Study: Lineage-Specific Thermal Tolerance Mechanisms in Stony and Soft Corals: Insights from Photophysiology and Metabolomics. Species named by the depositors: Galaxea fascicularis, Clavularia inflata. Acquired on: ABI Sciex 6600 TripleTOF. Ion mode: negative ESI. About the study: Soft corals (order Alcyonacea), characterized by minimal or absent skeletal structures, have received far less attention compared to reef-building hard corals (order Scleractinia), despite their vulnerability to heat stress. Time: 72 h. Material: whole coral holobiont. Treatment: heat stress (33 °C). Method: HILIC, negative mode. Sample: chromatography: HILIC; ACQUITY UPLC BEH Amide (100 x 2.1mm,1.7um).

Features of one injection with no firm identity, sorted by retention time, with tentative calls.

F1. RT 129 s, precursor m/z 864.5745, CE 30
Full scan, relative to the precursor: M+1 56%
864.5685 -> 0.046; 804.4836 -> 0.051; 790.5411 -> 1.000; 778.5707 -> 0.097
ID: Tentative composition C48H83NO10P-. Estimated probability 0.64.
Fragment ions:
m/z 864.5685 precursor
m/z 790.5411 C45H77NO8P-
m/z 778.5707 C45H81NO7P-

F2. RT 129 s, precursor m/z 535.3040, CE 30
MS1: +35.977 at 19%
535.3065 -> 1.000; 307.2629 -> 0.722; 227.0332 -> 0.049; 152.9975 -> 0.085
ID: A weak lead: LPG 20:2, C26H49O9P, [M-H]-. Estimated probability 0.61.
Fragment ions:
m/z 535.3065 precursor
m/z 307.2629 C20H35O2-
m/z 227.0332 C6H12O7P-

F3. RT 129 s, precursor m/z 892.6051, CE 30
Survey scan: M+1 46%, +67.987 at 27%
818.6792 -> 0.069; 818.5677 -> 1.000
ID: Probably PC 40:6, C48H84NO8P, as [M+CH3COO]-. A better scan would help confirm this. Estimated probability 0.85.
Fragment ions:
m/z 818.5677 C47H81NO8P-

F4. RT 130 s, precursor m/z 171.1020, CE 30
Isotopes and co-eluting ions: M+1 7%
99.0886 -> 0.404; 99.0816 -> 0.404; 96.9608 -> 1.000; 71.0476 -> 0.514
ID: C9H15O3-; most likely C9H16O3 as [M-H]-. No structure assigned. Much of the strong signal is not assigned to this ion.

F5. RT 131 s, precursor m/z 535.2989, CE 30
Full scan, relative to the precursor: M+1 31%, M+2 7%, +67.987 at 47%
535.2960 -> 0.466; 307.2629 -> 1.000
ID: Probably LPG 20:2, C26H49O9P, as [M-H]-. A better scan would help confirm this. Estimated probability 0.77.
Fragment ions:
m/z 307.2629 C20H35O2-

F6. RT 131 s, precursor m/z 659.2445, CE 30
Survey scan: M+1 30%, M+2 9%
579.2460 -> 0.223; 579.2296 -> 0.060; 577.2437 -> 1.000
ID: Tentative formulas, best first: C32H39N2O13- 0.09. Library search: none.

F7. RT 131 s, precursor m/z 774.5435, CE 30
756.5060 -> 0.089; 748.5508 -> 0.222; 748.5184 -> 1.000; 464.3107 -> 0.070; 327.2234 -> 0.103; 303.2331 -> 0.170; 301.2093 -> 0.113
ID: Tentative composition C45H77NO7P-.

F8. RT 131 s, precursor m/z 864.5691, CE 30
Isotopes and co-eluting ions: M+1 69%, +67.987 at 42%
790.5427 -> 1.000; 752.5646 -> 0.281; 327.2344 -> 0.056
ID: Probably PC 38:6, C46H80NO8P, as [M+CH3COO]-. Estimated probability 0.72.
Fragment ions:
m/z 327.2344 C22H31O2-
